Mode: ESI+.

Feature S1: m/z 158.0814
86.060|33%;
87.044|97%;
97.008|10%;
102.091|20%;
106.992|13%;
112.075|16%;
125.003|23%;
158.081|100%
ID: Tentative composition C7H12NO3+. It comes off at 4.5 min.
Peaks: m/z 86.060 C4H8NO+ (C3H4O2 lost) | m/z 87.044 C4H7O2+ (C3H5NO lost) | m/z 102.091 C5H12NO+ (C2O2 lost) | m/z 112.075 C6H10NO+ (CH2O2 lost) | m/z 158.081 precursor

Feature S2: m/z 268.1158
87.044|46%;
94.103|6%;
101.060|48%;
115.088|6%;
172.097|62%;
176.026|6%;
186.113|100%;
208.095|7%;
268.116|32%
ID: Tentative composition C11H19NNaO5+. This ion alone may not settle the call. It comes off at 4.6 min.
Peaks: m/z 87.044 C4H7O2+ (C7H12NNaO3 lost) | m/z 101.060 C5H9O2+ (C6H10NNaO3 lost) | m/z 172.097 C8H14NO3+ (C3H5NaO2 lost) | m/z 186.113 C9H16NO3+ (C2H3NaO2 lost) | m/z 208.095 C9H15NNaO3+ (C2H4O2 lost) | m/z 268.116 precursor

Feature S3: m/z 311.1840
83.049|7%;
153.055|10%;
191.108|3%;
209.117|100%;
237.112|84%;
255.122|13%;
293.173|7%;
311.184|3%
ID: Ion C17H27O5+, likely [M+H]+ of C17H26O5; structure open. It comes off at 4.6 min.
Peaks: m/z 83.049 C5H7O+ | m/z 153.055 C8H9O3+ (C9H18O2 lost) | m/z 209.117 C12H17O3+ (C5H10O2 lost) | m/z 237.112 C13H17O4+ (C4H10O lost) | m/z 255.122 C13H19O5+ (C4H8 lost) | m/z 311.184 precursor

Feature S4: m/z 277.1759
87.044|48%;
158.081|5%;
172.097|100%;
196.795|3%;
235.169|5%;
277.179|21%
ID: Tentative composition C12H25N2O5+. It comes off at 4.6 min.
Peaks: m/z 87.044 C4H7O2+ (C8H18N2O3 lost) | m/z 158.081 C7H12NO3+ (C5H13NO2 lost) | m/z 172.097 C8H14NO3+ (C4H11NO2 lost) | m/z 277.179 precursor

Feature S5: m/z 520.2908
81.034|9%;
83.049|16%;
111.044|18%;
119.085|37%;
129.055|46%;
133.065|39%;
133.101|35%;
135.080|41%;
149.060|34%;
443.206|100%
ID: Ion C28H42NO8+, likely [M+NH4]+ of C28H38O8; structure open. It comes off at 4.7 min.
Peaks: m/z 81.034 C5H5O+ | m/z 83.049 C5H7O+ | m/z 111.044 C6H7O2+ | m/z 119.085 C9H11+ | m/z 129.055 C6H9O3+ | m/z 133.065 C9H9O+ | m/z 133.101 C10H13+ | m/z 135.080 C9H11O+ | m/z 149.060 C9H9O2+ | m/z 443.206 C25H31O7+ (C3H11NO lost)

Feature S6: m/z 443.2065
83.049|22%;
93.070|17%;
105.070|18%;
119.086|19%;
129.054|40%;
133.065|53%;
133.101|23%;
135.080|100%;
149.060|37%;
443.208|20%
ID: Tentative composition C25H31O7+. It comes off at 4.7 min.
Peaks: m/z 83.049 C5H7O+ | m/z 93.070 C7H9+ | m/z 105.070 C8H9+ | m/z 119.086 C9H11+ | m/z 129.054 C6H9O3+ | m/z 133.065 C9H9O+ | m/z 133.101 C10H13+ | m/z 135.080 C9H11O+ | m/z 149.060 C9H9O2+ | m/z 443.208 precursor

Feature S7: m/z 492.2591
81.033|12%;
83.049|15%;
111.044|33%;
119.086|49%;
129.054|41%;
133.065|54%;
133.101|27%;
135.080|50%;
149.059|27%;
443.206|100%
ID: Ion C26H38NO8+, likely [M+NH4]+ of C26H34O8; structure open. It comes off at 4.7 min.
Peaks: m/z 81.033 C5H5O+ | m/z 83.049 C5H7O+ | m/z 111.044 C6H7O2+ | m/z 119.086 C9H11+ | m/z 129.054 C6H9O3+ | m/z 133.065 C9H9O+ | m/z 133.101 C10H13+ | m/z 135.080 C9H11O+ | m/z 149.059 C9H9O2+ | m/z 443.206 C25H31O7+ (CH7NO lost)

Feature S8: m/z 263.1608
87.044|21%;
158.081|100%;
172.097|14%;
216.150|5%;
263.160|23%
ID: Tentative composition C11H23N2O5+. It comes off at 4.7 min.
Candidates, with the chance of each: 0.06 NCCOCCOCCNC(=O)CCCC(=O)O as [M+H]+ | 0.06 2-(butanoylamino)-5-ethoxy-5-oxopentanoic acid, CCCC(=O)NC(CCC(=O)OCC)C(=O)O as [M+NH4]+ | 0.88 none of these
Peaks: m/z 87.044 C4H7O2+ (C7H16N2O3 lost) | m/z 158.081 C7H12NO3+ (C4H11NO2 lost) | m/z 172.097 C8H14NO3+ (C3H9NO2 lost) | m/z 263.160 precursor

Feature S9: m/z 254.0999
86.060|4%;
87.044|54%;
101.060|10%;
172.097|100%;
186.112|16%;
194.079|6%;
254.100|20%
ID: [M+Na]+ of C10H17NO5; best candidate, uncertain: 2-[acetyl(2-acetyloxyethyl)amino]ethyl acetate, CC(=O)OCCN(CCOC(C)=O)C(C)=O. Likely class: Carboxylic acids and derivatives. It comes off at 4.7 min.
Candidates for C10H17NO5 [M+Na]+, with the chance of each: 0.65 2-[acetyl(2-acetyloxyethyl)amino]ethyl acetate, CC(=O)OCCN(CCOC(C)=O)C(C)=O | 0.35 none of these
Peaks: m/z 87.044 C4H7O2+ (C6H10NNaO3 lost) | m/z 101.060 C5H9O2+ (C5H8NNaO3 lost) | m/z 172.097 C8H14NO3+ (C2H3NaO2 lost) | m/z 186.112 C9H16NO3+ (CHNaO2 lost) | m/z 194.079 C8H13NNaO3+ (C2H4O2 lost) | m/z 254.100 precursor

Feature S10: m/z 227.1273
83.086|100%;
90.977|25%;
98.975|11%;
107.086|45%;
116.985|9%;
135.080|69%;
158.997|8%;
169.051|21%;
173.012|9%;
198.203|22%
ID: Tentatively 1,6-Bis(acryloyloxy)hexane, C=CC(=O)OCCCCCCOC(=O)C=C or a related isomer (C12H18O4, [M+H]+). A better scan would help confirm this. It comes off at 4.8 min.
Candidates for C12H18O4 [M+H]+, with the chance of each: 0.27 1,6-Bis(acryloyloxy)hexane, C=CC(=O)OCCCCCCOC(=O)C=C | 0.73 none of these
Peaks: m/z 83.086 C6H11+ (C6H8O4 lost) | m/z 107.086 C8H11+ (C4H8O4 lost) | m/z 135.080 C9H11O+ (C3H8O3 lost)

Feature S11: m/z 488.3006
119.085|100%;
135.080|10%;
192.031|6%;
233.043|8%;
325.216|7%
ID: Tentative composition C28H42NO6+. It comes off at 4.9 min.
Peaks: m/z 119.085 C9H11+ | m/z 135.080 C9H11O+ | m/z 325.216 C22H29O2+ (C6H13NO4 lost)

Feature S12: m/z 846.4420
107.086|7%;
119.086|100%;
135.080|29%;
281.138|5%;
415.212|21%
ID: By mass alone: 135.080 C9H11O+, 119.086 C9H11+, 107.086 C8H11+. It comes off at 4.9 min.

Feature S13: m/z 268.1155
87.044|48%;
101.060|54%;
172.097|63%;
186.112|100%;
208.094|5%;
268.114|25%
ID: Tentative composition C11H19NNaO5+. This ion alone may not settle the call. It comes off at 4.9 min.
Peaks: m/z 87.044 C4H7O2+ (C7H12NNaO3 lost) | m/z 101.060 C5H9O2+ (C6H10NNaO3 lost) | m/z 172.097 C8H14NO3+ (C3H5NaO2 lost) | m/z 186.112 C9H16NO3+ (C2H3NaO2 lost) | m/z 208.094 C9H15NNaO3+ (C2H4O2 lost) | m/z 268.114 precursor

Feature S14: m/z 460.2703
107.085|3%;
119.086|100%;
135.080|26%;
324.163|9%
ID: By mass alone: 135.080 C9H11O+, 119.086 C9H11+. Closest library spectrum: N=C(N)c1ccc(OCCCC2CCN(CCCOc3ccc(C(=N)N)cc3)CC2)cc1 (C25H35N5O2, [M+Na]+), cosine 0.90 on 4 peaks; too weak to name it. It comes off at 5.0 min.

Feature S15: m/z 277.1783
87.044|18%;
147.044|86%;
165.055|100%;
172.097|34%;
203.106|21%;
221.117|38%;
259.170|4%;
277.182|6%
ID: By mass alone: 87.044 C4H7O2+. It comes off at 5.1 min.

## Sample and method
Acquired on: Q-Exactive
Run type: blank
Study: Corn Time Laps II
Keywords: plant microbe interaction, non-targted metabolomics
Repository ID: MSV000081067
